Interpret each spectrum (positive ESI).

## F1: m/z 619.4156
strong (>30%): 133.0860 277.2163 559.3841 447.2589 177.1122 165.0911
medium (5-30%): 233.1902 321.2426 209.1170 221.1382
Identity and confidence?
Formula candidates: C31H59N2O10+ (score 0.53, explains 100%). Under C31H59N2O10+: main product ions: 559.3841 C30H55O9+, 447.2589 C22H39O9+, 321.2426 C20H33O3+, 277.2163 C18H29O2+, 233.1902 C16H25O+, 221.1382 C10H21O5+, 209.1170 C12H17O3+, 177.1122 C8H17O4+, 165.0911 C10H13O2+, 133.0860 C6H13O3+. Elutes at 9.5 min.

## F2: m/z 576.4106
strong (>30%): 133.0860 [C6H13O3+] 277.2162 [C18H29O2+] 233.1900 [C16H25O+] 165.0910 [C10H13O2+]
medium (5-30%): 177.1122 [C8H17O4+] 121.0647 [C8H9O+] 209.1172 [C12H17O3+] 447.2593 [C22H39O9+ loss of C8H19N] 147.0805 [C10H11O+] 321.2426
Which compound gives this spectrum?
[M+NH4]+ of C30H54O9; best candidate, uncertain: Anapoe-X-114, CC(C)(C)CC(C)(C)c1ccc(OCCOCCOCCOCCOCCOCCOCCOCCO)cc1. (p = 0.61). Elutes at 9.5 min.
Possible structures for C30H54O9 [M+NH4]+ (probability): Anapoe-X-114, CC(C)(C)CC(C)(C)c1ccc(OCCOCCOCCOCCOCCOCCOCCOCCO)cc1: 61%; something else: 39%

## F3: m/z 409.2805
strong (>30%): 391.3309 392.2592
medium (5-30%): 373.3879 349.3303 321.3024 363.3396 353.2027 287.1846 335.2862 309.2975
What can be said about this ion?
Ion formula probably C21H37N4O4+. This ion alone may not settle the call. Some main peaks are unassigned, so the spectrum may be mixed. Elutes at 9.5 min.

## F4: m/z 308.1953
strong (>30%): 207.1494 [C12H19N2O+ loss of C4H7NO2] 224.1613
medium (5-30%): 290.2931 291.2274 225.1635
Annotation?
Ion C16H26N3O3+, likely [M+H]+ of C16H25N3O3; structure open. A better scan would help confirm this. (p = 0.90). Elutes at 9.6 min.

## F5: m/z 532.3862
strong (>30%): 133.0861 278.2196 165.0912 [C10H13O2+] 277.2166 [C18H29O2+] 234.1938
medium (5-30%): 121.0648 [C8H9O+] 177.1124 404.2362 233.1901 [C16H25O+] 134.0894
Annotation?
[M+NH4]+ of C28H50O8; a weak lead is CC(C)(C)CC(C)(C)c1ccc(OCCOCCOCCOCCOCCOCCOCCO)cc1 or something close to it. (p = 0.52). Elutes at 9.7 min.
Possible structures for C28H50O8 [M+NH4]+ (probability): CC(C)(C)CC(C)(C)c1ccc(OCCOCCOCCOCCOCCOCCOCCO)cc1: 42%; CCCCCC(C)(C)c1ccc(OCCOCCOCCOCCOCCOCCOCCO)cc1: 3%; something else: 55%

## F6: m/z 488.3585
strong (>30%): 133.0862 359.2068 [C18H31O7+ (piece *c1ccc(OCCOCCOCCOCCOCCOCCO)cc1)] 277.2166 165.0912 [C10H13O2+] 121.0649 [C8H9O+] 233.1903 [C16H25O+ (piece *CCOc1ccc(C(C)(C)CC(C)(C)C)cc1)] 209.1175 [C12H17O3+] 177.1124
medium (5-30%): 471.3322 [C26H47O7+ loss of NH3] 271.1543 [C14H23O5+]
Best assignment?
Likely CC(C)(C)CC(C)(C)c1ccc(OCCOCCOCCOCCOCCOCCO)cc1 (C26H46O7, [M+NH4]+). Likely class: Benzene and substituted derivatives. (p = 0.73). Elutes at 9.7 min.
Possible structures for C26H46O7 [M+NH4]+ (probability): CC(C)(C)CC(C)(C)c1ccc(OCCOCCOCCOCCOCCOCCO)cc1: 73%; something else: 27%

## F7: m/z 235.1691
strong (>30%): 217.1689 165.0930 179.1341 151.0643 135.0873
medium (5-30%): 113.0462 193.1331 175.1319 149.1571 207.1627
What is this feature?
The ion is C15H23O2+. A better scan would help confirm this. Some main peaks are unassigned, so the spectrum may be mixed. Elutes at 9.8 min.

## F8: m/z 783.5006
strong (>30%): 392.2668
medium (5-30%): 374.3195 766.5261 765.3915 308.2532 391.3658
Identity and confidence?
Ion formula probably C44H72NaO10+. Elutes at 9.8 min.

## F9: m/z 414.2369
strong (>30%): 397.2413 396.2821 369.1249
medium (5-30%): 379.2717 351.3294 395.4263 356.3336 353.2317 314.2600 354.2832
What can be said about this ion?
Ion formula probably C21H33N3NaO4+. This ion alone may not settle the call. Some main peaks are unassigned, so the spectrum may be mixed. Elutes at 9.9 min.

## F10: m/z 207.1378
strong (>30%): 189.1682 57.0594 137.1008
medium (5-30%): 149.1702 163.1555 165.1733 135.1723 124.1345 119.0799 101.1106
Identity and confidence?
The ion is C13H19O2+. A better scan would help confirm this. Some main peaks are unassigned, so the spectrum may be mixed. Elutes at 9.9 min.

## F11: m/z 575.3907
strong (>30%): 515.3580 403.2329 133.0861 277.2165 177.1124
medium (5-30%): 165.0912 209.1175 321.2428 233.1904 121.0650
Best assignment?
Formula candidates: C29H55N2O9+ (score 0.23, explains 100%). Fragments with one fitting formula: 165.0912 C10H13O2+, 133.0861 C6H13O3+, 121.0650 C8H9O+. Elutes at 9.9 min.

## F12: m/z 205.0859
strong (>30%): 205.0865 [C12H13O3+ (precursor)] 135.0806 [C9H11O+ loss of C3H2O2] 177.0914 [C11H13O2+ loss of CO]
medium (5-30%): 149.1325 149.0595 [C9H9O2+ loss of C3H4O] 177.1278 177.0550 [C10H9O3+ loss of C2H4] 135.1171 121.1012 [C9H13+ loss of C3O3] 149.0960 [C10H13O+ loss of C2O2]
Annotation?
Ion formula probably C12H13O3+. (p = 0.71). Elutes at 10.0 min.

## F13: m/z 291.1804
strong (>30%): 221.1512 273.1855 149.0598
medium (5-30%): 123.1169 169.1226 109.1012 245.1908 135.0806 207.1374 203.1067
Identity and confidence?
Fragments with one fitting formula: 169.1226 C10H17O2+, 123.1169 C9H15+, 109.1012 C8H13+. Elutes at 10.0 min.

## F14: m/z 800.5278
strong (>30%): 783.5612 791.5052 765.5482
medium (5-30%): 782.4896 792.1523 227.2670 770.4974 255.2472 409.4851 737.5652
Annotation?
Ion formula probably C42H70N7O8+. This ion alone may not settle the call. Some main peaks are unassigned, so the spectrum may be mixed. Elutes at 10.0 min.

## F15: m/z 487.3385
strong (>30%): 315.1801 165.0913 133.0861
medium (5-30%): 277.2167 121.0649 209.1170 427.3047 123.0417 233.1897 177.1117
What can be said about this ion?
Formula candidates: C25H47N2O7+ (score 0.10, explains 82%). Fragments with one fitting formula: 165.0913 C10H13O2+, 133.0861 C6H13O3+, 121.0649 C8H9O+. Elutes at 10.0 min.

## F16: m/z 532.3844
strong (>30%): 133.0861 277.2165 [C18H29O2+ (piece *CCOCCOc1ccc(C(C)(C)CC(C)(C)C)cc1)] 165.0912 [C10H13O2+] 233.1903 [C16H25O+ (piece *CCOc1ccc(C(C)(C)CC(C)(C)C)cc1)] 403.2328 [C20H35O8+ (piece *c1ccc(OCCOCCOCCOCCOCCOCCOCCO)cc1)] 121.0648 [C8H9O+]
medium (5-30%): 177.1124 209.1175 [C12H17O3+] 515.3583 [C28H51O8+ loss of NH3] 147.0806 [C10H11O+]
What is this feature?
Likely CC(C)(C)CC(C)(C)c1ccc(OCCOCCOCCOCCOCCOCCOCCO)cc1 (C28H50O8, [M+NH4]+). Likely class: Benzene and substituted derivatives. (p = 0.74). Elutes at 10.2 min.
Possible structures for C28H50O8 [M+NH4]+ (probability): CC(C)(C)CC(C)(C)c1ccc(OCCOCCOCCOCCOCCOCCOCCO)cc1: 74%; something else: 26%

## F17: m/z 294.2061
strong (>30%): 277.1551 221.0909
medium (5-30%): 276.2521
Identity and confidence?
The ion is C17H28NO3+. Some main peaks are unassigned, so the spectrum may be mixed. Elutes at 10.2 min.

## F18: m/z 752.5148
strong (>30%): 133.0861 [C6H13O3+] 277.2164 [C18H29O2+] 233.1902 [C16H25O+]
medium (5-30%): 177.1124 [C8H17O4+] 165.0911 [C10H13O2+] 121.0648 [C8H9O+] 147.0806 [C10H11O+] 131.0704 [C6H11O3+] 259.2057 [C18H27O+] 209.1175 [C12H17O3+]
Annotation?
[M+NH4]+ of C38H70O13; a weak lead is CC(C)(C)CC(C)(C)c1ccc(OCCOCCOCCOCCOCCOCCOCCOCCOCCOCCOCCOCCO)cc1 or something close to it. (p = 0.51). Elutes at 10.3 min.
Possible structures for C38H70O13 [M+NH4]+ (probability): CC(C)(C)CC(C)(C)c1ccc(OCCOCCOCCOCCOCCOCCOCCOCCOCCOCCOCCOCCO)cc1: 25%; CCCCCCCCc1ccc(OCCOCCOCCOCCOCCOCCOCCOCCOCCOCCOCCOCCO)cc1: 17%; something else: 58%

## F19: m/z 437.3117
strong (>30%): 392.2545 [C21H34N3O4+ loss of C2H7N] 308.1971 [C16H26N3O3+ loss of C7H15NO] 374.2441 [C21H32N3O3+ loss of C2H9NO]
Identity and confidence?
Ion formula probably C23H41N4O4+. (p = 0.54). Elutes at 10.3 min.

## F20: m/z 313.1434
strong (>30%): 191.1068 [C12H15O2+ loss of C7H6O2]
medium (5-30%): 135.0806 [C9H11O+ loss of C10H10O3] 257.0998 284.2950 155.1432 127.1118 [C8H15O+ loss of C11H6O3] 149.0599 [C9H9O2+ loss of C10H12O2] 201.0373 163.1119 [C11H15O+ loss of C8H6O3] 113.0572
What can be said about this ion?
Ion C19H21O4+, likely [M+H]+ of C19H20O4; structure open. (p = 0.81). Elutes at 10.3 min.

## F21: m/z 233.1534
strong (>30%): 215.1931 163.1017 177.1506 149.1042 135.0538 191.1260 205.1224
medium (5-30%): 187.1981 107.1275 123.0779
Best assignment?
The ion is C15H21O2+. A better scan would help confirm this. Some main peaks are unassigned, so the spectrum may be mixed. Elutes at 10.4 min.

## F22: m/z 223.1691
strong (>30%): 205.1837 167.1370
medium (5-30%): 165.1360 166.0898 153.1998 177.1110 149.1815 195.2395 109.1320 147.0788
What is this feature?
Ion formula probably C14H23O2+. A better scan would help confirm this. Some main peaks are unassigned, so the spectrum may be mixed. Elutes at 10.4 min.

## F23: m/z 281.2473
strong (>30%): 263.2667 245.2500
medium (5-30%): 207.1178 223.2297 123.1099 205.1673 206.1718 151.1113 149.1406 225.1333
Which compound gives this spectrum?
Ion formula probably C18H33O2+. Some main peaks are unassigned, so the spectrum may be mixed. Elutes at 10.4 min.

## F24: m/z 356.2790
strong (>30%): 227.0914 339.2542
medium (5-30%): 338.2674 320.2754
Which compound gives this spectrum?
Ion formula probably C20H38NO4+. Some main peaks are unassigned, so the spectrum may be mixed. Elutes at 10.5 min.

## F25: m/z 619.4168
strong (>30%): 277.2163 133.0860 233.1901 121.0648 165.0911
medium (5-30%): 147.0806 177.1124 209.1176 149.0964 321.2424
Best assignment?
Formula candidates: C31H59N2O10+ (score 0.27, explains 98%). Fragments with one fitting formula: 165.0911 C10H13O2+, 149.0964 C10H13O+, 133.0860 C6H13O3+, 121.0648 C8H9O+. Elutes at 10.5 min.

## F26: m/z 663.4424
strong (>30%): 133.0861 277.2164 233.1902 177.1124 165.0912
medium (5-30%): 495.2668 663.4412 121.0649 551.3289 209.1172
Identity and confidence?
Formula candidates: C33H63N2O11+ (score 0.18, explains 100%). Fragments with one fitting formula: 165.0912 C10H13O2+, 133.0861 C6H13O3+, 121.0649 C8H9O+. Elutes at 10.5 min.

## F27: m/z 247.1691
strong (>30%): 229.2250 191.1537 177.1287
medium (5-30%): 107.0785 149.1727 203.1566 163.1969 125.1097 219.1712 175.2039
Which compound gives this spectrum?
The ion is C16H23O2+. A better scan would help confirm this. Some main peaks are unassigned, so the spectrum may be mixed. Elutes at 10.6 min.

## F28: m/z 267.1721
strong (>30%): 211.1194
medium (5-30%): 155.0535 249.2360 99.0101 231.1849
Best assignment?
The ion is C12H28O4P+. A better scan would help confirm this. Some main peaks are unassigned, so the spectrum may be mixed. Elutes at 10.6 min.

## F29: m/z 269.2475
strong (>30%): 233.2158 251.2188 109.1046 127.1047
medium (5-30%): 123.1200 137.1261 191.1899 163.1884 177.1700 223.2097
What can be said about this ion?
The ion is C17H33O2+. A better scan would help confirm this. Some main peaks are unassigned, so the spectrum may be mixed. Elutes at 10.7 min.

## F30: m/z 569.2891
strong (>30%): 135.0806 [C9H11O+]
medium (5-30%): 285.1487 [C18H21O3+] 325.1801 [C21H25O3+] 173.0963 [C12H13O+] 133.0650 [C9H9O+] 107.0491 [C7H7O+]
Annotation?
[M+H]+ of C36H40O6; a weak lead is CC(C)(c1ccc(O)cc1)c1ccc(OCC(O)COc2ccc(C(C)(C)c3ccc(OCC4CO4)cc3)cc2)cc1 or something close to it. (p = 0.51). Elutes at 10.7 min.
Possible structures for C36H40O6 [M+H]+ (probability): CC1(C)c2ccc(cc2)OCC(O)COc2ccc(cc2)C(C)(C)c2ccc(cc2)OCC(O)COc2ccc1cc2: 30%; CC(C)(c1ccc(O)cc1)c1ccc(OCC(O)COc2ccc(C(C)(C)c3ccc(OCC4CO4)cc3)cc2)cc1: 25%; something else: 45%

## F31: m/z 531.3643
strong (>30%): 359.2064 [C18H31O7+ loss of C9H20N2O] 133.0860 277.2165 [C18H29O2+] 165.0911 [C10H13O2+] 471.3318 [C26H47O7+ loss of CH4N2O]
medium (5-30%): 121.0648 [C8H9O+] 233.1904 [C16H25O+] 177.1125 209.1174 [C12H17O3+] 271.1538 [C14H23O5+]
Which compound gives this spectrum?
Ion formula probably C27H51N2O8+. (p = 0.58). Elutes at 10.7 min.
Possible structures for C27H47NO8 [M+NH4]+ (probability): CC(C)(C)CC(C)(C)c1ccc(OCCOCCOCCOCCOCCOCCOC(N)=O)cc1 (in silico): 20%; something else: 80%

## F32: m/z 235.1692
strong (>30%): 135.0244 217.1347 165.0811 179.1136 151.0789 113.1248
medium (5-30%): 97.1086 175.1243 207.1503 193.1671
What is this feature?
The ion is C15H23O2+. A better scan would help confirm this. Some main peaks are unassigned, so the spectrum may be mixed. Elutes at 10.8 min.

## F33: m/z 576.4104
strong (>30%): 133.0861 [C6H13O3+] 277.2165 [C18H29O2+] 233.1902 [C16H25O+] 165.0912 [C10H13O2+]
medium (5-30%): 177.1124 [C8H17O4+] 121.0648 [C8H9O+] 209.1175 [C12H17O3+] 147.0805 [C10H11O+] 447.2597 [C22H39O9+ loss of C8H19N] 321.2426
Best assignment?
[M+NH4]+ of C30H54O9; best candidate, uncertain: Anapoe-X-114, CC(C)(C)CC(C)(C)c1ccc(OCCOCCOCCOCCOCCOCCOCCOCCO)cc1. Likely class: Benzene and substituted derivatives. (p = 0.61). Elutes at 10.8 min.
Possible structures for C30H54O9 [M+NH4]+ (probability): Anapoe-X-114, CC(C)(C)CC(C)(C)c1ccc(OCCOCCOCCOCCOCCOCCOCCOCCO)cc1: 61%; something else: 39%

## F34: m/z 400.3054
strong (>30%): 271.1544 [C14H23O5+ loss of C8H19N] 165.0911 [C10H13O2+] 199.0731
medium (5-30%): 121.0649 [C8H9O+] 133.0859 200.0765 209.1166 [C12H17O3+ loss of C10H25NO2] 300.1649 143.0101 344.1320
Identity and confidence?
[M+NH4]+ of C22H38O5; best candidate, uncertain: Triton X-45(n=4), CC(C)(C)CC(C)(C)c1ccc(OCCOCCOCCOCCO)cc1. Likely class: Benzene and substituted derivatives. (p = 0.70). Elutes at 10.9 min.
Possible structures for C22H38O5 [M+NH4]+ (probability): Triton X-45(n=4), CC(C)(C)CC(C)(C)c1ccc(OCCOCCOCCOCCO)cc1: 70%; something else: 30%

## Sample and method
Sample origin: Homo sapiens
Mass spectrometer: LTQ Orbitrap Velos
Study design: Primary human microvascular endothelial cells were infected with icMERS-CoV or mock-treated, and lipids were profiled over a 0 to 48 h time course. The design compares infected cells with time-matched mock controls to capture the host lipidome response.
Treatment: mock infection
Method: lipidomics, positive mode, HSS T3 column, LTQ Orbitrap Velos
Time: 24 h
Material: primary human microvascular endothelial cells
Extract: MPLEx chloroform phase (lipids)
Project: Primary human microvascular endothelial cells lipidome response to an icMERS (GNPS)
Tags: omics, lipidomics, MERS-CoV
